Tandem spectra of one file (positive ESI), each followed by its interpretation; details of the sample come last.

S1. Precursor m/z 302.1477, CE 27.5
• 70.065; 3
• 112.100; 18
• 158.061; 6 (C10H8NO+)
• 227.119; 100 (C14H15N2O+ (loss of C2H5NO2))
• 270.124; 82 (C15H16N3O2+ (loss of CH4O))
• 302.151; 97 (C16H20N3O3+ (precursor))
Call: Tentative composition C16H20N3O3+. The spectrum may be mixed. Retention time: 1.7 min.

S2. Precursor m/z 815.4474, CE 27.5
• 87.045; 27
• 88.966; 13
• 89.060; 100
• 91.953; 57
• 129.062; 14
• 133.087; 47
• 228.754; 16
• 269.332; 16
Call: Low-mass fragments fit 89.060 C4H9O2+, 87.045 C4H7O2+. Commonly read as 89.060 (polyethylene glycol unit), though other structures fit. Retention time: 1.5 min.

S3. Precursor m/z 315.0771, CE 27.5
• 182.043; 7 (C6H9NNaO4+)
• 257.075; 4 (C8H14N2NaO6+ (loss of C2H2O2))
• 269.129; 1
• 315.081; 100 (C10H16N2NaO8+ (precursor))
Call: Likely EDTA, O=C(O)CN(CCN(CC(=O)O)CC(=O)O)CC(=O)O (C10H16N2O8, [M+Na]+). Retention time: 1.5 min.
Chance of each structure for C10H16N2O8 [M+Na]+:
EDTA, O=C(O)CN(CCN(CC(=O)O)CC(=O)O)CC(=O)O: 0.84
not listed: 0.16

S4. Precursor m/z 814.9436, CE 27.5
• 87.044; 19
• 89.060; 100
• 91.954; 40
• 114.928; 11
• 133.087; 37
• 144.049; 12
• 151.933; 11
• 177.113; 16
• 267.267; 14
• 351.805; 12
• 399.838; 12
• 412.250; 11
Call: Low-mass fragments fit 89.060 C4H9O2+, 87.044 C4H7O2+. Commonly read as 89.060 (polyethylene glycol unit), though other structures fit. Retention time: 1.5 min.

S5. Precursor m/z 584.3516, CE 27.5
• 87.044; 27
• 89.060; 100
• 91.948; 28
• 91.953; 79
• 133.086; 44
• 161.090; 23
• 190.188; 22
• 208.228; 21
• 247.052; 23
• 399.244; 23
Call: Low-mass fragments fit 89.060 C4H9O2+, 87.044 C4H7O2+. Commonly read as 89.060 (polyethylene glycol unit), though other structures fit. Retention time: 1.5 min.

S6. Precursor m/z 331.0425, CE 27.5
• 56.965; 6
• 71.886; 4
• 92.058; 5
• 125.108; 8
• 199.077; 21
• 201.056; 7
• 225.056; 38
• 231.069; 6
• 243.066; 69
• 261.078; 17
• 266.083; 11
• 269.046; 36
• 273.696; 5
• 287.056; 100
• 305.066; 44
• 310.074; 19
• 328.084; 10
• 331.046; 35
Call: Mass differences fit CO2 to 287.056. Low-mass fragments fit 125.108 C7H13N2+. Retention time: 1.6 min.

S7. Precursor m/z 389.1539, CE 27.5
• 57.087; 2
• 81.886; 2
• 91.949; 2
• 122.088; 2
• 161.821; 2
• 283.094; 4 (C15H16NaO4+)
• 311.089; 2
• 315.118; 3
• 327.124; 5
• 329.138; 6 (C17H22NaO5+ (loss of C2H4O2))
• 353.230; 2
• 357.133; 10 (C18H22NaO6+ (loss of CH4O))
• 359.148; 23 (C18H24NaO6+ (loss of CH2O))
• 389.158; 100 (C19H26NaO7+ (precursor))
Call: Tentative composition C19H26NaO7+. Retention time: 1.7 min.

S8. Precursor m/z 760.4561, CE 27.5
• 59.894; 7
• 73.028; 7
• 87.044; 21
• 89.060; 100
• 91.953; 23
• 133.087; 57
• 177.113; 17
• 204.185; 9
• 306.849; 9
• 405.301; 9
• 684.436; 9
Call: Low-mass fragments fit 89.060 C4H9O2+, 87.044 C4H7O2+, 73.028 C3H5O2+. Commonly read as 89.060 (polyethylene glycol unit), though other structures fit. Retention time: 1.7 min.

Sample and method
Species: Mus musculus
MS platform: Thermo Q Exactive Orbitrap
Treatment: dimethyl fumarate
Medium: linoleic acid-enriched diet
Material: blood plasma
Run details: sample source: Plasma; diet: LA; chromatography: Reversed phase; Thermo Acclaim C30 (150 x 2.1mm,3um)
Data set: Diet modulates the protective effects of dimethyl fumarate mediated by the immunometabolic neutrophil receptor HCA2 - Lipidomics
